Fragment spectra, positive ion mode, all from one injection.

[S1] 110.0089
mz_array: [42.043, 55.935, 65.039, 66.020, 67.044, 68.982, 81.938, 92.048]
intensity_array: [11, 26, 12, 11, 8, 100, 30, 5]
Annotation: Likely inorganic or metal-containing ion.

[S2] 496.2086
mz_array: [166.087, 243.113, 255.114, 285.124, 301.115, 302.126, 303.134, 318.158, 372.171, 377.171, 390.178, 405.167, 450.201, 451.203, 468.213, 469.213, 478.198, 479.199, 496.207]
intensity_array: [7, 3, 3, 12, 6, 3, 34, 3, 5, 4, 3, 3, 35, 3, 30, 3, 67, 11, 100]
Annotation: C26H30N3O7+; most likely C26H29N3O7 as [M+H]+. No structure assigned.
Annotated peaks: m/z 496.207 C26H30N3O7+ precursor; m/z 478.198 C26H28N3O6+ (H2O lost); m/z 468.213 C25H30N3O6+ (CO lost); m/z 450.201 C25H28N3O5+ (CH2O2 lost); m/z 377.171 C19H25N2O6+; m/z 372.171 C23H22N3O2+; m/z 303.134 C16H19N2O4+; m/z 285.124 C16H17N2O3+; m/z 243.113 C14H15N2O2+; m/z 166.087 C9H12NO2+

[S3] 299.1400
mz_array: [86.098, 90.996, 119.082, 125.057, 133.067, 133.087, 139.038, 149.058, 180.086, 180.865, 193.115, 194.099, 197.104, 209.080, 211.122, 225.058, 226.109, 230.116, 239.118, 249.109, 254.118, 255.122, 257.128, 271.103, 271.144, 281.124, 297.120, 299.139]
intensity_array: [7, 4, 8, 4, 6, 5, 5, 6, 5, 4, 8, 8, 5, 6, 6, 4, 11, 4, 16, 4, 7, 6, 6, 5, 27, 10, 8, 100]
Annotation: Tentative composition C17H19N2O3+.

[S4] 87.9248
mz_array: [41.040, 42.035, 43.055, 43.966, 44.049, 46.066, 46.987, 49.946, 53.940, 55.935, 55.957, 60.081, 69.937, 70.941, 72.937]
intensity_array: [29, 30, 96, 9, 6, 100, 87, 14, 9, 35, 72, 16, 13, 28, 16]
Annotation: Formula: undetermined. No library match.

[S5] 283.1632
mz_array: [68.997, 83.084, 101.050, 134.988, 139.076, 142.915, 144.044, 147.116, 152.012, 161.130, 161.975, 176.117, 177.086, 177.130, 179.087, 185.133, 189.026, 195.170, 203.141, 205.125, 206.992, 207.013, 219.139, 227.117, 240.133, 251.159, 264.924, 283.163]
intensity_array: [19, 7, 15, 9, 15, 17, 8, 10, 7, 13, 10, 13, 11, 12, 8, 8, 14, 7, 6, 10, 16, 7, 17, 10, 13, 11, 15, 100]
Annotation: Low-mass fragments fit 147.116 C11H15+. Formula: undetermined. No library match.

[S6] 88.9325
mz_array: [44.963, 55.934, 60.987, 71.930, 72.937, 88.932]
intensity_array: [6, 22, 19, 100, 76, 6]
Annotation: Likely inorganic or metal-containing ion.

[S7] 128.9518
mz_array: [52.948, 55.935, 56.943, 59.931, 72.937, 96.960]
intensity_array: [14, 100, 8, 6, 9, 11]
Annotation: Likely inorganic or metal-containing ion.

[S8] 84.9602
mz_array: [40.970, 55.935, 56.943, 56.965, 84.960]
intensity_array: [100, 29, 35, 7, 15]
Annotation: Likely inorganic or metal-containing ion.

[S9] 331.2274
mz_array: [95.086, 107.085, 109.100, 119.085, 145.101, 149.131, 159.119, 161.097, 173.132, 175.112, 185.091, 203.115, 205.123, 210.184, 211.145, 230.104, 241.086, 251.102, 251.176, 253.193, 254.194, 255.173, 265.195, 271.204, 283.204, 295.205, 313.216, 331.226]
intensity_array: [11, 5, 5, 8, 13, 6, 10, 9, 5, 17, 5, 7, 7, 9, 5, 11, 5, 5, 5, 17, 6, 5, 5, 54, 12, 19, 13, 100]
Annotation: The ion is C21H31O3+.

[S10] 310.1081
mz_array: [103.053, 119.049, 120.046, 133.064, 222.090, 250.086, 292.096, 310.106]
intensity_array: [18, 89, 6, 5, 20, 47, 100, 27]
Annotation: Tentatively O=C(O)CCc1nc(-c2ccc(O)cc2)c(-c2ccccc2)o1 (C18H15NO4, [M+H]+). Class: Azoles.
Annotated peaks: m/z 310.106 C18H16NO4+ precursor; m/z 292.096 C18H14NO3+ (H2O lost); m/z 250.086 C16H12NO2+ (C2H4O2 lost); m/z 133.064 C9H9O+; m/z 119.049 C8H7O+; m/z 103.053 C8H7+
Structure candidates for C18H15NO4 [M+H]+, most likely first: 0.54 O=C(O)CCc1nc(-c2ccc(O)cc2)c(-c2ccccc2)o1; 0.11 O=C(O)CCc1nc(-c2ccccc2)c(-c2ccc(O)cc2)o1; 0.35 not listed

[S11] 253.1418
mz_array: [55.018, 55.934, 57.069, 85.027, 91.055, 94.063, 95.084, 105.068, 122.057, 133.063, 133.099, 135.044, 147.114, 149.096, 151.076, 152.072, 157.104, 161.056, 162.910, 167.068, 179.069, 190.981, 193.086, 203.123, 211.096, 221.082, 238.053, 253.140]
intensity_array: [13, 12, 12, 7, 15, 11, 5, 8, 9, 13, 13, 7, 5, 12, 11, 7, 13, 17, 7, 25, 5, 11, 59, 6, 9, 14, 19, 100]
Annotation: Tentative composition C12H22NaO4+.

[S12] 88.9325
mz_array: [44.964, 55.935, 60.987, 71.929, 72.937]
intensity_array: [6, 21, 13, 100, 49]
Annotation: Likely inorganic or metal-containing ion.

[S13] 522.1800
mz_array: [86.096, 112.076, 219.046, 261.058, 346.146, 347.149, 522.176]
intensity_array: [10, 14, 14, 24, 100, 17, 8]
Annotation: Tentative composition C25H32NO9S+.
Annotated peaks: m/z 522.176 C25H32NO9S+ precursor; m/z 346.146 C19H24NO3S+; m/z 261.058 C14H13O3S+; m/z 112.076 C6H10NO+; m/z 86.096 C5H12N+

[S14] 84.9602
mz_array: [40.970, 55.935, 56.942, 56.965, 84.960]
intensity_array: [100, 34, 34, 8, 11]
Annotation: Likely inorganic or metal-containing ion.

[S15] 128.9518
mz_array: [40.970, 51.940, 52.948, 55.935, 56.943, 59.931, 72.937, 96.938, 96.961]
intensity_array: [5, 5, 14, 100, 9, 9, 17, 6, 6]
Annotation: Likely inorganic or metal-containing ion.

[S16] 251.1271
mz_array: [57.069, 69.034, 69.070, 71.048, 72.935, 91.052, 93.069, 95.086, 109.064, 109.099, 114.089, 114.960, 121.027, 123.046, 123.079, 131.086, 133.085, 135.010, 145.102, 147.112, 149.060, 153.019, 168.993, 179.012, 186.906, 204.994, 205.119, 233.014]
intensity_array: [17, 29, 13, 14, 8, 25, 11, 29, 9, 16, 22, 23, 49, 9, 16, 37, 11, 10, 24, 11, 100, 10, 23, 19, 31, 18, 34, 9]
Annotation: Low-mass fragments fit 147.112 C6H15N2O2+, 133.085 C6H13O3+, 131.086 C10H11+, 109.064 C7H9O+, 95.086 C7H11+, 69.070 C5H9+, 69.034 C4H5O+. Formula: undetermined. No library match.

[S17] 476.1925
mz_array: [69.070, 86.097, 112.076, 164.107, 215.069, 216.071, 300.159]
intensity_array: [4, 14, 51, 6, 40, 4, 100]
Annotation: C24H30NO9+; most likely C24H29NO9 as [M+H]+. No structure assigned.
Annotated peaks: m/z 300.159 C18H22NO3+; m/z 215.069 C13H11O3+; m/z 164.107 C10H14NO+; m/z 112.076 C6H10NO+; m/z 86.097 C5H12N+; m/z 69.070 C5H9+

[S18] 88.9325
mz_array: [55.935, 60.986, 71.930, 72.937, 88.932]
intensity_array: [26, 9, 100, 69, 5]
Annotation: Likely inorganic or metal-containing ion.

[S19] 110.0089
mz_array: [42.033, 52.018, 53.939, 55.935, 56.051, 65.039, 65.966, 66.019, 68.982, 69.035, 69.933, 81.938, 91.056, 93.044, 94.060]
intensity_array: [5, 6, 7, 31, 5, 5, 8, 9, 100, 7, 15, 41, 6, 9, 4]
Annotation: Likely inorganic or metal-containing ion.

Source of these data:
Organism or sample type: Homo sapiens
Mass spectrometer: 6545 Q-TOF LC/MS
Study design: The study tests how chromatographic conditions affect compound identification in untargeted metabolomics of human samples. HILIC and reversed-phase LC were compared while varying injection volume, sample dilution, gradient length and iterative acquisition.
This injection: dose: 30 uL injection
Project: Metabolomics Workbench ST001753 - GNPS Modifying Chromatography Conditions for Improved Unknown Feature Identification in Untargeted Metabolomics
